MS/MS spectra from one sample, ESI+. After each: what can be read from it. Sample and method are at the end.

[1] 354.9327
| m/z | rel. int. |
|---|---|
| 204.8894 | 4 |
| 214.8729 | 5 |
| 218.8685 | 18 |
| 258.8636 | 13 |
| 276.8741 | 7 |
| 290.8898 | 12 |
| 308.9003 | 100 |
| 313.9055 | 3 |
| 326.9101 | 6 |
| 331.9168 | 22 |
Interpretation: Likely inorganic or metal-containing ion. Estimated probability 0.80. Elutes at 14.0 min.

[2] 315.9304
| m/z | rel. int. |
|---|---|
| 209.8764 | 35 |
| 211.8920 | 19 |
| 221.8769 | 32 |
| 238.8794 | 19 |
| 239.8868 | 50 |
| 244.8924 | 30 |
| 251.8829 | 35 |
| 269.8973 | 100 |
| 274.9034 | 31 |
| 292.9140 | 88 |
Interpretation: Likely inorganic or metal-containing ion. Estimated probability 0.80. Elutes at 14.1 min.

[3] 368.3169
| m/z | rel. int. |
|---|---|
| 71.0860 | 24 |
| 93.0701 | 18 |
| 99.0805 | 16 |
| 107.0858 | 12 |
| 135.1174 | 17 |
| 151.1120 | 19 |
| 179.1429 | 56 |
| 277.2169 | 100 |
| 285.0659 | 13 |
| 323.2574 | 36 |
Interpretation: Tentative composition C22H42NO3+. This ion alone may not settle the call. Estimated probability 0.54. Elutes at 11.8 min.
Peak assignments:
- 71.0860: C5H11+
- 93.0701: C7H9+
- 99.0805: C6H11O+
- 107.0858: C8H11+
- 135.1174: C10H15+
- 151.1120: C10H15O+
- 179.1429: C12H19O+ loss of C10H23NO2

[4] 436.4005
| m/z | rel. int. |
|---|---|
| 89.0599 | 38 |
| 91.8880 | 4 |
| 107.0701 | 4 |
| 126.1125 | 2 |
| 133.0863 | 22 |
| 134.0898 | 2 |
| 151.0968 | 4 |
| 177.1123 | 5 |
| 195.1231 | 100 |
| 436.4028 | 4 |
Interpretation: [M+NH4]+ of C24H50O5; a weak lead is 2-[2-[2-(2-hexadecoxyethoxy)ethoxy]ethoxy]ethanol, CCCCCCCCCCCCCCCCOCCOCCOCCOCCO or something close to it. Class: Organooxygen compounds. Estimated probability 0.52. Elutes at 11.9 min.
Ranked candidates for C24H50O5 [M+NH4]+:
- 2-[2-[2-(2-hexadecoxyethoxy)ethoxy]ethoxy]ethanol, CCCCCCCCCCCCCCCCOCCOCCOCCOCCO: 52%
- none of these: 48%
Peak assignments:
- 195.1231: C8H19O5+
- 436.4028: precursor

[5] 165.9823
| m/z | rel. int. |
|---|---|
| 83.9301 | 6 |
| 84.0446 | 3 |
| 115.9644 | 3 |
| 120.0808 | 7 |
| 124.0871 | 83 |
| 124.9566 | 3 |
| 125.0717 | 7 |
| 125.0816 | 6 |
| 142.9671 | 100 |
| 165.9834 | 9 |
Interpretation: Likely iron adduct ion: FeC5H6N2O+. Estimated probability 0.91. Elutes at 14.0 min.

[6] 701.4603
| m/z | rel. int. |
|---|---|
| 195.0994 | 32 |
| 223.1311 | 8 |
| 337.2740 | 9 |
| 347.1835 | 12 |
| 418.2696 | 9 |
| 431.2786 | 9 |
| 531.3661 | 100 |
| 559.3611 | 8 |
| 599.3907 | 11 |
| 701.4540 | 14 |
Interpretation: Not annotated. Elutes at 12.1 min.

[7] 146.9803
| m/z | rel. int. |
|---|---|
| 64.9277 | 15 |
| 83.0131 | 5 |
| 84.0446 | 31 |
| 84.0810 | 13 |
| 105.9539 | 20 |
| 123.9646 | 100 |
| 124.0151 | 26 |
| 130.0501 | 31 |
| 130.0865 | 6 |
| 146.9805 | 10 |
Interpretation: Likely inorganic or metal-containing ion. This scan alone may not settle the call. Estimated probability 0.76. Elutes at 14.1 min.

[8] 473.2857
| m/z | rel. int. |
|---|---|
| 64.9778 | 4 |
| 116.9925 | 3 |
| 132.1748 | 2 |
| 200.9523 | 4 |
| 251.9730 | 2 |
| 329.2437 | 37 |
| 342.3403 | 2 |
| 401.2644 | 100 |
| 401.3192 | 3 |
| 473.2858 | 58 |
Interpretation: Ranked ion formulas (unconfirmed): C25H46O4PS+ (63% of fragment height). Elutes at 12.7 min.

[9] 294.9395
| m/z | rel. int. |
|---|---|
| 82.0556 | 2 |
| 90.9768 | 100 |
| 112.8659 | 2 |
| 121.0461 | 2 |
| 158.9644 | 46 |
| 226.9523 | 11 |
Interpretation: Likely inorganic or metal-containing ion. Estimated probability 0.80. Elutes at 13.4 min.

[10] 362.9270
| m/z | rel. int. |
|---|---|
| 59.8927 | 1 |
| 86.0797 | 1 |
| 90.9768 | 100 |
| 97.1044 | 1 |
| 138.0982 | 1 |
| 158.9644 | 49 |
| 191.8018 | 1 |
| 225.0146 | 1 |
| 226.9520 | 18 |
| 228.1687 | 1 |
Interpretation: Likely inorganic or metal-containing ion. Estimated probability 0.80. Elutes at 13.1 min.

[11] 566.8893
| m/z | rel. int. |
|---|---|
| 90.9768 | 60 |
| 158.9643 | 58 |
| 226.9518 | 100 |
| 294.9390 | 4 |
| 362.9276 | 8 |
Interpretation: Likely inorganic or metal-containing ion. Estimated probability 0.80. Elutes at 14.0 min.

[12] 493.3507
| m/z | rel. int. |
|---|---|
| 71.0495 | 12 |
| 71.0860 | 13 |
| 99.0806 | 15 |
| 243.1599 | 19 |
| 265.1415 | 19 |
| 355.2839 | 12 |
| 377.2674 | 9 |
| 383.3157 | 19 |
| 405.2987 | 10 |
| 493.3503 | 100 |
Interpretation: Tentative composition C27H50NaO6+. Elutes at 13.1 min.
Peak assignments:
- 71.0495: C4H7O+
- 71.0860: C5H11+
- 99.0806: C6H11O+
- 243.1599: C13H23O4+
- 265.1415: C13H22NaO4+
- 355.2839: C21H39O4+ loss of C6H11NaO2
- 377.2674: C21H38NaO4+ loss of C6H12O2
- 383.3157: C23H43O4+ loss of C4H7NaO2
- 405.2987: C23H42NaO4+ loss of C4H8O2
- 493.3503: precursor

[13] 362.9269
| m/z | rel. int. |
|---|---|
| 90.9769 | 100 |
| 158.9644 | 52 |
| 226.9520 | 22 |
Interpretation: Likely inorganic or metal-containing ion. Estimated probability 0.80. Elutes at 13.9 min.

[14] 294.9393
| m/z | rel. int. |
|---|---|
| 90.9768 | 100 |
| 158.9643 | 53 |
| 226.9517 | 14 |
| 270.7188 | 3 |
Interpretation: Likely inorganic or metal-containing ion. Estimated probability 0.80. Elutes at 12.9 min.

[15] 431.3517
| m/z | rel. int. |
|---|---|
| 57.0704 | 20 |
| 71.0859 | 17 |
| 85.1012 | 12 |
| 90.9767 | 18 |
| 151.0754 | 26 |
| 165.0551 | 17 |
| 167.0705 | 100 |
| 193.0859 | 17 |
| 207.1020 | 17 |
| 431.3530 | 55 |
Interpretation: Ion C28H47O3+, likely [M+H]+ of C28H46O3; structure open. Estimated probability 0.75. Elutes at 14.0 min.
Ranked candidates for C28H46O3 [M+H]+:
- CC(=CCC1=C(O)C(C)=C(C)C(=O)C1=O)CCCC(C)CCCC(C)CCCC(C)C: 25%
- CC1=C(C)C2=C(CCC(C)(CCCC(C)CCCC(C)CCCC(C)C)O2)C(=O)C1=O: 19%
- 2-hexadecyl-2,7,8-trimethyl-3,4-dihydrochromene-5,6-dione, CCCCCCCCCCCCCCCCC1(C)CCC2=C(O1)C(C)=C(C)C(=O)C2=O: 3%
- none of these: 53%
Peak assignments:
- 57.0704: C4H9+
- 71.0859: C5H11+
- 85.1012: C6H13+
- 151.0754: C9H11O2+
- 165.0551: C9H9O3+
- 167.0705: C9H11O3+
- 193.0859: C11H13O3+
- 207.1020: C12H15O3+
- 431.3530: precursor

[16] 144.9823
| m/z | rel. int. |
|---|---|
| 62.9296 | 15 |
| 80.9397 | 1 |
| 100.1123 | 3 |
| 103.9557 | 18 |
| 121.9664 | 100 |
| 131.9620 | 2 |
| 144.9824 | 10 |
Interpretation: Likely inorganic or metal-containing ion. Estimated probability 0.80. Elutes at 13.9 min.

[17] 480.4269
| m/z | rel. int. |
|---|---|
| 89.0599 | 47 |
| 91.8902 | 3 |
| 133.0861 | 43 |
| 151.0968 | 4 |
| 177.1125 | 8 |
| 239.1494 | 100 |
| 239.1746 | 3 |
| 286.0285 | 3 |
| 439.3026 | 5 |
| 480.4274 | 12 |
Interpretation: [M+NH4]+ of C26H54O6; a weak lead is 2-[2-[2-[2-(2-hexadecoxyethoxy)ethoxy]ethoxy]ethoxy]ethanol, CCCCCCCCCCCCCCCCOCCOCCOCCOCCOCCO or something close to it. Class: Organooxygen compounds. Estimated probability 0.55. Elutes at 11.9 min.
Ranked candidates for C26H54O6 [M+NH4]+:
- 2-[2-[2-[2-(2-hexadecoxyethoxy)ethoxy]ethoxy]ethoxy]ethanol, CCCCCCCCCCCCCCCCOCCOCCOCCOCCOCCO: 55%
- CCCCCCCCCCCCCCC(C)OCCOCCOCCOCCOCCO (in silico): 4%
- none of these: 41%
Peak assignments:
- 239.1494: C10H23O6+
- 480.4274: precursor

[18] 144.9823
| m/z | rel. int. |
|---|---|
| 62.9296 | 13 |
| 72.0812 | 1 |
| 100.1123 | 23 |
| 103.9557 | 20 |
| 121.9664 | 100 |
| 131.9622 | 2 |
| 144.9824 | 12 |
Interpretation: Likely inorganic or metal-containing ion. Estimated probability 0.80. Elutes at 12.4 min.

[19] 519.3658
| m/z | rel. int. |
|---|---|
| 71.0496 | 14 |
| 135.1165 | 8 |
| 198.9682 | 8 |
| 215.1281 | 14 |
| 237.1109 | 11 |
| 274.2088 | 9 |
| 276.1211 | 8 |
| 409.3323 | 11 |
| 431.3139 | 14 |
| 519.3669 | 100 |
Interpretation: Tentative composition C29H52NaO6+. Elutes at 13.3 min.
Peak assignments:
- 71.0496: C4H7O+
- 135.1165: C10H15+
- 215.1281: C11H19O4+
- 237.1109: C11H18NaO4+
- 409.3323: C25H45O4+ loss of C4H7NaO2
- 431.3139: C25H44NaO4+ loss of C4H8O2
- 519.3669: precursor

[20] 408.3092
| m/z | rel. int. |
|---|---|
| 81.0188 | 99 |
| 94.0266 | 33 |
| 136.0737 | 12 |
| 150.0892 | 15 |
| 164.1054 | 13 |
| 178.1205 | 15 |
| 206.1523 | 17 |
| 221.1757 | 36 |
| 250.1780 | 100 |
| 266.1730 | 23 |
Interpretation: Ranked ion formulas (unconfirmed): C22H43NNaO4+ (100% of fragment height). Elutes at 12.1 min.

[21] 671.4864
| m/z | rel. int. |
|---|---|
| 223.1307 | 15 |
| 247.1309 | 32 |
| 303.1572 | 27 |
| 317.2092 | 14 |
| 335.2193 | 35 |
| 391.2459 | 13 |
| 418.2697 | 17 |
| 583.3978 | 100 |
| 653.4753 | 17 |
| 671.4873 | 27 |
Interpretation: Ion C39H68NaO7+, likely [M+Na]+ of C39H68O7; structure open. Estimated probability 0.88. Elutes at 13.0 min.
Peak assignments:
- 223.1307: C11H20NaO3+
- 247.1309: C13H20NaO3+
- 303.1572: C16H24NaO4+
- 317.2092: C18H30NaO3+
- 335.2193: C18H32NaO4+
- 391.2459: C21H36NaO5+
- 418.2697: C23H39NaO5+•
- 583.3978: C34H56NaO6+ loss of C5H12O
- 653.4753: C39H66NaO6+ loss of H2O
- 671.4873: precursor

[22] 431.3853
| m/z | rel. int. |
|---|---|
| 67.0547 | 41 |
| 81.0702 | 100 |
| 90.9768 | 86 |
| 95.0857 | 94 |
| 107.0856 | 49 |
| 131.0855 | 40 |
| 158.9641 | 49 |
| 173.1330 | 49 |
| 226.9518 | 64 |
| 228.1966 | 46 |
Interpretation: Unassigned. Elutes at 12.0 min.

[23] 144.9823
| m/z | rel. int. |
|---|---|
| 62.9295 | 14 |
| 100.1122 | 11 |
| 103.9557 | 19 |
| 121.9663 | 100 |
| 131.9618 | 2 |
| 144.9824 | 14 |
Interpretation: Likely inorganic or metal-containing ion. Estimated probability 0.80. Elutes at 13.2 min.

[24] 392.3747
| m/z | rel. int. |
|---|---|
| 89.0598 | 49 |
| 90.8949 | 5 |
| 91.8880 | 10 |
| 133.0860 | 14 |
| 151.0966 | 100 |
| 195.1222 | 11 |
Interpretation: [M+NH4]+ of C22H46O4; a weak lead is 2-[2-(2-hexadecoxyethoxy)ethoxy]ethanol, CCCCCCCCCCCCCCCCOCCOCCOCCO or something close to it. This scan alone may not settle the call. Estimated probability 0.63. Elutes at 11.9 min.
Ranked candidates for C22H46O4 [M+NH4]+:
- 2-[2-(2-hexadecoxyethoxy)ethoxy]ethanol, CCCCCCCCCCCCCCCCOCCOCCOCCO: 63%
- none of these: 37%
Peak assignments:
- 151.0966: C6H15O4+

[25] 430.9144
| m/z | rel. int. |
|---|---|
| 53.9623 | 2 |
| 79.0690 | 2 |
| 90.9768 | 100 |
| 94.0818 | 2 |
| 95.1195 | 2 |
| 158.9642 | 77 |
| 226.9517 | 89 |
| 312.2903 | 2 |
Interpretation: Likely salt cluster ion: C6H6O12Na7+. Estimated probability 0.84. Elutes at 13.8 min.

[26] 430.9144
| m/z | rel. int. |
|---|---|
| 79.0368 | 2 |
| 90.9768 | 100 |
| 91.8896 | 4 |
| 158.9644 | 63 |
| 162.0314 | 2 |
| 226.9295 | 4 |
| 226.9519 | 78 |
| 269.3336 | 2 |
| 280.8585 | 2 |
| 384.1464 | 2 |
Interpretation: Likely salt cluster ion: C6H6O12Na7+. Estimated probability 0.84. Elutes at 13.3 min.

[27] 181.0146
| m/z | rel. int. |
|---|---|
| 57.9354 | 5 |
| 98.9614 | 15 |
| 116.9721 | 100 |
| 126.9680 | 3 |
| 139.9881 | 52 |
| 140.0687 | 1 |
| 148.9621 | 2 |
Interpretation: Likely inorganic or metal-containing ion. Estimated probability 0.80. Elutes at 14.0 min.

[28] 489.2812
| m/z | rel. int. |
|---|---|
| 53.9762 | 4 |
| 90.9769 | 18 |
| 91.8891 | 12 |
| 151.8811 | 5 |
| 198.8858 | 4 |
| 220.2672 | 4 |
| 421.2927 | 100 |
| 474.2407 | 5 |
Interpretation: Ranked ion formulas (unconfirmed): C23H41N2O9+ (35% of fragment height). Elutes at 12.1 min.

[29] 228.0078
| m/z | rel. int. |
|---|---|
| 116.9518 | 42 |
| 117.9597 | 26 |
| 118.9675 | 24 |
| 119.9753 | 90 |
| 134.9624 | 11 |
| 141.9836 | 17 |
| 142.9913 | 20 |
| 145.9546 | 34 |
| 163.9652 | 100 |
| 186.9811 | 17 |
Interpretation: Likely inorganic or metal-containing ion. Estimated probability 0.80. Elutes at 14.1 min.

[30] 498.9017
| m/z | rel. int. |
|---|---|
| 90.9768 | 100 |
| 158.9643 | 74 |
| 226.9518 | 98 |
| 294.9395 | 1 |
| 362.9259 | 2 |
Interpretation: Likely salt cluster ion: C7H3O10F6Na6+. Estimated probability 0.96. Elutes at 14.0 min.

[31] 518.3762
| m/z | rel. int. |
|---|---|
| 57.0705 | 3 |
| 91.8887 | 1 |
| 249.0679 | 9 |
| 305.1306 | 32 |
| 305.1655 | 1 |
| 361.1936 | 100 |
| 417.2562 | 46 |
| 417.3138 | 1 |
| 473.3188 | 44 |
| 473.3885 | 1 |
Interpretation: Losses from the precursor: C2H7N to 473.3188. Ranked ion formulas (unconfirmed): C31H53NO3P+ (87% of fragment height). Elutes at 12.5 min.

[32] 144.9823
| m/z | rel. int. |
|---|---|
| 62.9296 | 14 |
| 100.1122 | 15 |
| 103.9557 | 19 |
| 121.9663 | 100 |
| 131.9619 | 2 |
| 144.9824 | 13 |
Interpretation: Likely inorganic or metal-containing ion. Estimated probability 0.80. Elutes at 12.8 min.

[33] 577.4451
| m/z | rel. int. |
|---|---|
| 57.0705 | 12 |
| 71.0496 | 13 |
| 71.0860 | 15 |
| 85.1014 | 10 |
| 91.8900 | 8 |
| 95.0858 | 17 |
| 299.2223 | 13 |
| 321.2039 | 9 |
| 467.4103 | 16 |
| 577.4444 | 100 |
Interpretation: Tentative composition C33H62NaO6+. Elutes at 13.1 min.
Peak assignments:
- 57.0705: C4H9+
- 71.0496: C4H7O+
- 71.0860: C5H11+
- 85.1014: C6H13+
- 95.0858: C7H11+
- 299.2223: C17H31O4+
- 321.2039: C17H30NaO4+
- 467.4103: C29H55O4+ loss of C4H7NaO2
- 577.4444: precursor

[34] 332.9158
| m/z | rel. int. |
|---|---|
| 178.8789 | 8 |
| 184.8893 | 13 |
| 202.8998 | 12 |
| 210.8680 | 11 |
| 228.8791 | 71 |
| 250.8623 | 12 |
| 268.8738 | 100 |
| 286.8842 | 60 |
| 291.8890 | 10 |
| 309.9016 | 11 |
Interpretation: Likely inorganic or metal-containing ion. Estimated probability 0.80. Elutes at 14.0 min.

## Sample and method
Mass spectrometer: Q Exactive
Material: Burger
Extract: methanol-water 1:1
Method: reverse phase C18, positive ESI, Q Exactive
Study: Burger ingredients common human diet
